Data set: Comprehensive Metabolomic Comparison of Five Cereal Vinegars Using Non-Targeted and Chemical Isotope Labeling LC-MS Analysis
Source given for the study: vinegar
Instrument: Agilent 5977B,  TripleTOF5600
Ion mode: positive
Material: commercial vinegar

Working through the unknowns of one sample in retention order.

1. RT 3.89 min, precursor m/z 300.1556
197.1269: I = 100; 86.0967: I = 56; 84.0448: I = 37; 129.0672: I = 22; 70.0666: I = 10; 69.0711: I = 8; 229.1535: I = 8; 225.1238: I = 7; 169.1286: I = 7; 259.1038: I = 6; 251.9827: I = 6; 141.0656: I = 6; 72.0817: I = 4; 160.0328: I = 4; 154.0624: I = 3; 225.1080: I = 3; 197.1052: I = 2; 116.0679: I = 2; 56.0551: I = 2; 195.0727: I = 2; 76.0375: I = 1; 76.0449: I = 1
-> Small ions: 141.0656 C6H9N2O2+, 86.0967 C5H12N+, 84.0448 C4H6NO+. No confident formula. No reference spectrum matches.

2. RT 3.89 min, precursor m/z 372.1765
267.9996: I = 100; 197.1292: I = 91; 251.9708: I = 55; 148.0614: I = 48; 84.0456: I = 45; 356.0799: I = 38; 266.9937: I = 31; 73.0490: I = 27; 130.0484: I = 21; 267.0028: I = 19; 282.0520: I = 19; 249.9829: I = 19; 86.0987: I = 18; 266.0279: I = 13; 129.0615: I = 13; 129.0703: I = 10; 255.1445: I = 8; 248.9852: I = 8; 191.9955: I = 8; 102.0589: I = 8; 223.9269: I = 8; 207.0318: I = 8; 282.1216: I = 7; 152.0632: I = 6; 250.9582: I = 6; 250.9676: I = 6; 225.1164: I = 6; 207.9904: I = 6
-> Composition C16H26N3O7+; not identified further. This scan alone may not settle the call. Some main peaks are unassigned, so the spectrum may be mixed.

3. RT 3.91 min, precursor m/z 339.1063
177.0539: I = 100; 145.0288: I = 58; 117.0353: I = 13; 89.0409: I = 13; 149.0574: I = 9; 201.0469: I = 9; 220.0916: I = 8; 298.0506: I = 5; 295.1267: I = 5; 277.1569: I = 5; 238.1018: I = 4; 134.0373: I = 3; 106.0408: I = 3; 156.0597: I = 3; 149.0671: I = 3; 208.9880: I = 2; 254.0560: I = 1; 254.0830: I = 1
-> Composition C16H19O8+; not identified further. This scan alone may not settle the call.

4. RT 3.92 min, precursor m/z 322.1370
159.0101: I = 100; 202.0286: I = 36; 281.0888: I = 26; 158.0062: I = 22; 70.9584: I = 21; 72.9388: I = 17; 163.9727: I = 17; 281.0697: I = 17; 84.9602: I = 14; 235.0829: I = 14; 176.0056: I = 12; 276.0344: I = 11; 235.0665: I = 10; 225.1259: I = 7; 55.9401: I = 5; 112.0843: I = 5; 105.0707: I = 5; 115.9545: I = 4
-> Composition C13H21N3NaO5+; not identified further. Another ion of the same compound would help confirm this. Some main peaks are unassigned, so the spectrum may be mixed.

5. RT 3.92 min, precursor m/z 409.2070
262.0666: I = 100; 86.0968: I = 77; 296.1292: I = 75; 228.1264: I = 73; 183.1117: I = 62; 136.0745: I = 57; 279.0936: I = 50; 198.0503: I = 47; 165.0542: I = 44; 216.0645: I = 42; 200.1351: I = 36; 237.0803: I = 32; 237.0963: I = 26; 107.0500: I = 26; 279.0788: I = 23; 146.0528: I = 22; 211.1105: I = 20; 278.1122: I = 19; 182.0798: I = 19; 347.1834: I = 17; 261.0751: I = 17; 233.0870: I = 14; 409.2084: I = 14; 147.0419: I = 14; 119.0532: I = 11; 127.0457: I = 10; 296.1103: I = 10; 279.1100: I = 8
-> Ion formula probably C19H29N4O6+. (p = 0.58).
Structure candidates for C19H28N4O6 [M+H]+, most likely first: 18% Leu-Asn-Tyr, CC(C)CC(N)C(=O)NC(CC(N)=O)C(=O)NC(Cc1ccc(O)cc1)C(=O)O | 9% Ile-Asn-Tyr, CCC(C)C(N)C(=O)NC(CC(N)=O)C(=O)NC(Cc1ccc(O)cc1)C(=O)O | 4% Leu-Tyr-Asn, CC(C)CC(N)C(=O)NC(Cc1ccc(O)cc1)C(=O)NC(CC(N)=O)C(=O)O | 4% Ile-Tyr-Asn, CCC(C)C(N)C(=O)NC(Cc1ccc(O)cc1)C(=O)NC(CC(N)=O)C(=O)O | 65% something else
Fragment ions: 86.0968 = C5H12N+ | 107.0500 = C7H7O+ | 136.0745 = C6H8N4+• | 165.0542 = C9H9O3+ | 198.0503 = C7H8N3O4+ | 211.1105 = C13H13N3+• | 216.0645 = C10H8N4O2+• | 228.1264 = C14H16N2O+• | 279.1100 = C12H15N4O4+ loss of C7H14O2 | 296.1292 = C18H18NO3+ loss of CH11N3O3 | 347.1834 = C18H25N3O4+• | 409.2084 = C19H29N4O6+ precursor

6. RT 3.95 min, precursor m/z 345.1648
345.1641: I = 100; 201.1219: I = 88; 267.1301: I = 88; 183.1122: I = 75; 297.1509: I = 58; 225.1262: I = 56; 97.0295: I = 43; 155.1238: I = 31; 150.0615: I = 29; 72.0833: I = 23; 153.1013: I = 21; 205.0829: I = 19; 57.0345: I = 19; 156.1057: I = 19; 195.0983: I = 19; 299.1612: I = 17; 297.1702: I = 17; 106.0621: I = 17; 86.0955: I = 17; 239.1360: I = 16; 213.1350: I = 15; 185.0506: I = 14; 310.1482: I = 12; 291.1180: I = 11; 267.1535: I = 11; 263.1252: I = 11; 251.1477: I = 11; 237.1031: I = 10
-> Neutral losses: CH2O2 to 299.1612, C6H10O5 to 183.1122. No confident formula. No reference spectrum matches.

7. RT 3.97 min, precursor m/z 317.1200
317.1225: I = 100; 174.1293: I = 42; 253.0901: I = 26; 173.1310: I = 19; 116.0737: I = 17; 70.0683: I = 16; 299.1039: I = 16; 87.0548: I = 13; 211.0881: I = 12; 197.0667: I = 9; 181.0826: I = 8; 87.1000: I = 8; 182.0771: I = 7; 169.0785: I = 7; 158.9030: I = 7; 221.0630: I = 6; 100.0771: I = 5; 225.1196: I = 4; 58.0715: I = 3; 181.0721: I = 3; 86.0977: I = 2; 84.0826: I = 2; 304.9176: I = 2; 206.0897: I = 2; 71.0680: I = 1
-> Ion formula probably C12H22NaO8+. Another ion of the same compound would help confirm this.

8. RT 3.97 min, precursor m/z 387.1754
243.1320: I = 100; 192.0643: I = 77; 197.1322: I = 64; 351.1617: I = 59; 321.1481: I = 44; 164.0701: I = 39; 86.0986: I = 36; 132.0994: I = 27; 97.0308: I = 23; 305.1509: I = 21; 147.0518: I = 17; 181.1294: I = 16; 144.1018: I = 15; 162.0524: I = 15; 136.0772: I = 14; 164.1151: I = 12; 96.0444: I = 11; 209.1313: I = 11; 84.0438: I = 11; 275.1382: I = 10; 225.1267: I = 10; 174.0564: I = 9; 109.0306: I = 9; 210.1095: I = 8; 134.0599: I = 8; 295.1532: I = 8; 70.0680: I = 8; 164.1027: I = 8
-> Small ions: 84.0438 C4H6NO+. No confident formula. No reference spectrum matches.

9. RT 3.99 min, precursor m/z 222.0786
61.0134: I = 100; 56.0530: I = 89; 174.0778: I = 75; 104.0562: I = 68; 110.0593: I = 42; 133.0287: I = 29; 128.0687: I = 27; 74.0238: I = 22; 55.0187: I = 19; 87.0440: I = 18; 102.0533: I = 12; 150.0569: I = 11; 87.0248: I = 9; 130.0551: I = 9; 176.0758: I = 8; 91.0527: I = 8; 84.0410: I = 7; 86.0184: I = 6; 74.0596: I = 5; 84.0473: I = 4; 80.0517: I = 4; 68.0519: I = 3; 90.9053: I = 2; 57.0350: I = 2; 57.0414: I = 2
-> Composition C8H16NO4S+; not identified further. This scan alone may not settle the call. Some main peaks are unassigned, so the spectrum may be mixed.

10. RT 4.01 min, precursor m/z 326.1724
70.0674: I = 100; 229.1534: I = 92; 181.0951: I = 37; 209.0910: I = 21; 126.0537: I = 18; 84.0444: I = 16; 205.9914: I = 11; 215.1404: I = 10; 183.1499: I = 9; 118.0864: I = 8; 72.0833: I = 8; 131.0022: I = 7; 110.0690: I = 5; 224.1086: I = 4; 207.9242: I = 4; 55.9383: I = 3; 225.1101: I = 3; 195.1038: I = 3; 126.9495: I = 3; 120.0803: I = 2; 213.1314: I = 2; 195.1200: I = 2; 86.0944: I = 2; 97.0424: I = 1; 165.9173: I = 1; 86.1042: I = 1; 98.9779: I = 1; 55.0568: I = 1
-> Ion formula probably C15H24N3O5+. This scan alone may not settle the call.

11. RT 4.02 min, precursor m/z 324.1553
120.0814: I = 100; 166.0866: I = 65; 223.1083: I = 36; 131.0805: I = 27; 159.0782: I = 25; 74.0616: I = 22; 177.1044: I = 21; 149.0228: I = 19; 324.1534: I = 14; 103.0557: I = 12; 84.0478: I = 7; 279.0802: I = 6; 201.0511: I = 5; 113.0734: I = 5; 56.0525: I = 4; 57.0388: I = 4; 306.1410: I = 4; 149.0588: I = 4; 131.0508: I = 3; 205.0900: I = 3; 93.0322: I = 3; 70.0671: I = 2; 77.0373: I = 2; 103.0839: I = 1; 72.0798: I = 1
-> Ion formula probably C15H22N3O5+. The call may need more than this one scan. (p = 0.63).
Structure candidates for C15H21N3O5 [M+H]+, most likely first: 33% Ala-Ala-Tyr, CC(N)C(=O)NC(C)C(=O)NC(Cc1ccc(O)cc1)C(=O)O | 67% something else
Fragment ions: 120.0814 = C8H10N+ | 149.0228 = C8H5O3+ loss of C7H17N3O2 | 166.0866 = C9H12NO2+ loss of C6H10N2O3 | 201.0511 = C7H9N2O5+ loss of C8H13N | 223.1083 = C11H15N2O3+ loss of C4H7NO2 | 324.1534 = C15H22N3O5+ precursor

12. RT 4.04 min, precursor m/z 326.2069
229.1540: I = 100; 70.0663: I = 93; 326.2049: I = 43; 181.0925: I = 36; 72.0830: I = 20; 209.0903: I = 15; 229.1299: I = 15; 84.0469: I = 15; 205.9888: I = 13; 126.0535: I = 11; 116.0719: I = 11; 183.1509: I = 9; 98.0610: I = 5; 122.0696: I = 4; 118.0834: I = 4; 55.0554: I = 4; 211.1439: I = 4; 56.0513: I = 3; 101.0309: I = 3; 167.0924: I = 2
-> Composition C16H28N3O4+; not identified further. This scan alone may not settle the call.

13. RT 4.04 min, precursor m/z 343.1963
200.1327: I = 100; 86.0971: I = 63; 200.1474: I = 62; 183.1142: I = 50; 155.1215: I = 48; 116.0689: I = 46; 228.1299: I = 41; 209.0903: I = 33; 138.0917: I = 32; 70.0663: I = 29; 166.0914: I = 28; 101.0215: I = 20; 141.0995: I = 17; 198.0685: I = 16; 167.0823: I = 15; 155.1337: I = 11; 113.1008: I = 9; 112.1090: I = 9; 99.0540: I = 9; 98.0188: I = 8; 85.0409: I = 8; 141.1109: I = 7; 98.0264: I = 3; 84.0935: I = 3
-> Composition C15H27N4O5+; not identified further. This scan alone may not settle the call.

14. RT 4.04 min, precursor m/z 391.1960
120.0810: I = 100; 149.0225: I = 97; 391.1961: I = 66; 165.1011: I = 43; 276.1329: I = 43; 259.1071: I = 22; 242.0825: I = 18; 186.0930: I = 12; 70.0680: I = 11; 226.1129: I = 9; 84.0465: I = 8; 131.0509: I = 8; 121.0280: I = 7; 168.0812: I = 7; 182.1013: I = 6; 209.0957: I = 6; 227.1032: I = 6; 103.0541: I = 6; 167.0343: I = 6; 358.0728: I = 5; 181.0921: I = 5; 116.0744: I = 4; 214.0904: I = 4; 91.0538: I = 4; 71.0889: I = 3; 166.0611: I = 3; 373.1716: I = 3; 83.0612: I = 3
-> Tentatively Phe-Gln-Pro, NC(=O)CCC(NC(=O)C(N)Cc1ccccc1)C(=O)N1CCCC1C(=O)O or a related isomer (C19H26N4O5, [M+H]+). Class: Carboxylic acids and derivatives. (p = 0.52).
Structure candidates for C19H26N4O5 [M+H]+, most likely first: 52% Phe-Gln-Pro, NC(=O)CCC(NC(=O)C(N)Cc1ccccc1)C(=O)N1CCCC1C(=O)O | 48% something else
Fragment ions: 103.0541 = C8H7+ | 120.0810 = C8H10N+ | 121.0280 = C7H5O2+ | 167.0343 = C8H7O4+ | 168.0812 = C12H10N+ | 209.0957 = C15H13O+ loss of C4H14N4O4 | 227.1032 = C10H15N2O4+ loss of C9H12N2O | 242.0825 = C14H12NO3+ loss of C5H15N3O2 | 259.1071 = C14H15N2O3+ loss of C5H12N2O2 | 391.1961 = C19H27N4O5+ precursor

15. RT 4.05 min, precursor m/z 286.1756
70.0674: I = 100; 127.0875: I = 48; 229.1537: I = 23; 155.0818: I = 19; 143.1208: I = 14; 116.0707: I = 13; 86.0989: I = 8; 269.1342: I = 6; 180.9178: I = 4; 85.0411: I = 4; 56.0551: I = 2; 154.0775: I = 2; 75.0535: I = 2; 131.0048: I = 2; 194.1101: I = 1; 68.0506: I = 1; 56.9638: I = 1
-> Ion formula probably C13H24N3O4+. The call may need more than this one scan. Some main peaks are unassigned, so the spectrum may be mixed.

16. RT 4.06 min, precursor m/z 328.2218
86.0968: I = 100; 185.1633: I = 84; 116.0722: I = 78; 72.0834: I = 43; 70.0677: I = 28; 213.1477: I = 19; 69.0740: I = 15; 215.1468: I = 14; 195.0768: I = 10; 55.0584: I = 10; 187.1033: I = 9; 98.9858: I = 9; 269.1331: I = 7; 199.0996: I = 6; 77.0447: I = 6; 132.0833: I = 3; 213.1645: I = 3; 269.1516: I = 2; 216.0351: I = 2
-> Ion formula probably C16H30N3O4+. Another ion of the same compound would help confirm this.

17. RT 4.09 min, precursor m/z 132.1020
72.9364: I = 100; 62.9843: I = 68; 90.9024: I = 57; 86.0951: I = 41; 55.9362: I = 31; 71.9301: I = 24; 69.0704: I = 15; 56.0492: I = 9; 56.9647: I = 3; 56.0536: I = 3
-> Composition C6H14NO2+; not identified further. May be an in-source fragment. Some main peaks are unassigned, so the spectrum may be mixed.

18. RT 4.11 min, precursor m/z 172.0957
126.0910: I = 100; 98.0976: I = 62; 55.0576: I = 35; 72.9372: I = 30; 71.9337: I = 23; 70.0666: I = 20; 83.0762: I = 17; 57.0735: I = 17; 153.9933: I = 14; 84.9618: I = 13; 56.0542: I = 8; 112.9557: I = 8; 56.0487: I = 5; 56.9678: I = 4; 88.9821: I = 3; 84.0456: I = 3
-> Composition C8H14NO3+; not identified further. This scan alone may not settle the call. Some main peaks are unassigned, so the spectrum may be mixed.

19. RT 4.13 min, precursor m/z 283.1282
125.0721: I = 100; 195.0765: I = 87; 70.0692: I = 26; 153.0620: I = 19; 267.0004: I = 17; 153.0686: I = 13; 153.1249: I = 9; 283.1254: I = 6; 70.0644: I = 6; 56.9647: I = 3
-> Ion formula probably C13H19N2O5+. This scan alone may not settle the call. (p = 0.73).
Fragment ions: 70.0644 = C4H8N+ | 125.0721 = C6H9N2O+ loss of C7H10O4 | 195.0765 = C9H11N2O3+ loss of C4H8O2
